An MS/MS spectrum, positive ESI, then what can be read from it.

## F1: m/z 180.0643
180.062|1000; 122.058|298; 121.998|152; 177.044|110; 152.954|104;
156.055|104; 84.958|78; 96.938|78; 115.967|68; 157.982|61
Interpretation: Tentative composition C7H11NNaO3+. This ion alone may not settle the call. RT 0.7 min.

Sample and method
Organism: Homo sapiens
MS platform: impact
Study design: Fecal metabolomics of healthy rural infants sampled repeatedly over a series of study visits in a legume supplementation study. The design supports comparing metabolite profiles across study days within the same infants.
Run details: extract: ethanol-water (9:1); time: day 18; method: C18 reverse phase, ESI positive, Maxis Impact HD; material: feces; clinical group: healthy
Data set: Malawi Legume Study
MassIVE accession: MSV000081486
